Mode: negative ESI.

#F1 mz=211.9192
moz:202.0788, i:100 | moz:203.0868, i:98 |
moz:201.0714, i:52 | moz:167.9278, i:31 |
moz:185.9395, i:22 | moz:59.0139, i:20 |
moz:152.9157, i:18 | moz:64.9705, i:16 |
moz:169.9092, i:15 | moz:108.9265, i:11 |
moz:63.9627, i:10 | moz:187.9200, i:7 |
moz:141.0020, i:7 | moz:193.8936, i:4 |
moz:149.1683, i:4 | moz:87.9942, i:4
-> Reads as inorganic or metal-containing ion. The spectrum may be mixed. It comes off at 7.4 min. Collision energy 40.

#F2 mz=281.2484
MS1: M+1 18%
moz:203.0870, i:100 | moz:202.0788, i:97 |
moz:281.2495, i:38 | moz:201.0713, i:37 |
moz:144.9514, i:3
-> Composition C18H33O2-; not identified further. Some main peaks are unassigned, so the spectrum may be mixed. It comes off at 7.4 min. Collision energy 40.

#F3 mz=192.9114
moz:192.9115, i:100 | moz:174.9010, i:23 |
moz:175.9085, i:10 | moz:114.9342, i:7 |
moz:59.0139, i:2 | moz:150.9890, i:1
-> Reads as inorganic or metal-containing ion. It comes off at 7.4 min. Collision energy 40.

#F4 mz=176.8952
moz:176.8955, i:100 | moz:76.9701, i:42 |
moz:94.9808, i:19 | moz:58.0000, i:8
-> Reads as inorganic or metal-containing ion. This scan alone may not settle the call. It comes off at 7.5 min. Collision energy 40.

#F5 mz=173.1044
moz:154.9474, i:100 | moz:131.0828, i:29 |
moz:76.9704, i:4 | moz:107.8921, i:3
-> Best ion formula, uncertain: C6H13N4O2-. This scan alone may not settle the call. Some main peaks are unassigned, so the spectrum may be mixed. The spectrum may be mixed. It comes off at 7.5 min. Collision energy 40.

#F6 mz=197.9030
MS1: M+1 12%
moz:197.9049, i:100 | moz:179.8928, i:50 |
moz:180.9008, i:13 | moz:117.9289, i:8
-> Reads as inorganic or metal-containing ion. It comes off at 7.5 min. Collision energy 40.

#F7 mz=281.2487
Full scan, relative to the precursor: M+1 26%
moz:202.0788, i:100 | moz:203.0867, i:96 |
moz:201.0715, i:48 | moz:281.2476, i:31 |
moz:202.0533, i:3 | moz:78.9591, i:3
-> Composition C18H33O2-; not identified further. Some main peaks are unassigned, so the spectrum may be mixed. It comes off at 7.5 min. Collision energy 40.

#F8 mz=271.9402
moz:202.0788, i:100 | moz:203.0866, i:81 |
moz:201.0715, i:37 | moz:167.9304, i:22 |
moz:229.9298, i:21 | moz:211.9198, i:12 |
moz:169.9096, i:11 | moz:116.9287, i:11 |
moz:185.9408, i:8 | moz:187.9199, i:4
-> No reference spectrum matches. No confident formula. Neutral losses: C2H2O to 229.9298, C2H4O2 to 211.9198. It comes off at 7.4 min. Collision energy 40.

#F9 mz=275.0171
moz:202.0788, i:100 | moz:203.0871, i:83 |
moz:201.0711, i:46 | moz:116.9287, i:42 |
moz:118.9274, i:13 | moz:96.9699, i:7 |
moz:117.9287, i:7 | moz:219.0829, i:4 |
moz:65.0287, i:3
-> Composition C6H12O10P-; not identified further. Some main peaks are unassigned, so the spectrum may be mixed. The spectrum may be mixed. It comes off at 7.5 min. Collision energy 30.

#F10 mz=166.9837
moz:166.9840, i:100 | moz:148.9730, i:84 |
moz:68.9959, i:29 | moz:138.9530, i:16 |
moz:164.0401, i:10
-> Reads as inorganic or metal-containing ion. It comes off at 7.5 min. Collision energy 40.

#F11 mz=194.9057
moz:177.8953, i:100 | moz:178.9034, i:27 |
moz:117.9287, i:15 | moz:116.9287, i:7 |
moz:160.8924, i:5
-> Reads as inorganic or metal-containing ion. It comes off at 7.5 min. Collision energy 40.

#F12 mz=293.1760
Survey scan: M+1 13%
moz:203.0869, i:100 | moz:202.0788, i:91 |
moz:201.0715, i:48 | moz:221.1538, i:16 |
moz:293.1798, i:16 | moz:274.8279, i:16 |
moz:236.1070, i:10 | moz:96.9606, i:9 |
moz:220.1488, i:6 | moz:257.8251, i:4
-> Best ion formula, uncertain: C17H25O4-. Some main peaks are unassigned, so the spectrum may be mixed. It comes off at 7.5 min. Collision energy 40.

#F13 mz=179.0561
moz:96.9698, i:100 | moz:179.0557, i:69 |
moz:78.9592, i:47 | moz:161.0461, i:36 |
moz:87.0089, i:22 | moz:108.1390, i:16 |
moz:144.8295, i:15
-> Best ion formula, uncertain: C6H11O6-. The spectrum may be mixed. It comes off at 7.5 min. Collision energy 30.

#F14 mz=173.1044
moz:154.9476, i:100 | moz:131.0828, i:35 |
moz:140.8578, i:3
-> Best ion formula, uncertain: C6H13N4O2-. Some main peaks are unassigned, so the spectrum may be mixed. The spectrum may be mixed. It comes off at 7.4 min. Collision energy 40.

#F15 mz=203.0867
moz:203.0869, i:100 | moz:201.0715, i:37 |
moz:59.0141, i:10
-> Best ion formula, uncertain: C16H11-. It comes off at 7.5 min. Collision energy 40.

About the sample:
Instrument: Thermo Orbitrap Exploris 120
Run type: pooled QC
Sample: material: Colon; chromatography: HILIC; Atlantis Premier BEH Z-HILIC Column (2.1 × 100 mm, 1.7 μm)
Data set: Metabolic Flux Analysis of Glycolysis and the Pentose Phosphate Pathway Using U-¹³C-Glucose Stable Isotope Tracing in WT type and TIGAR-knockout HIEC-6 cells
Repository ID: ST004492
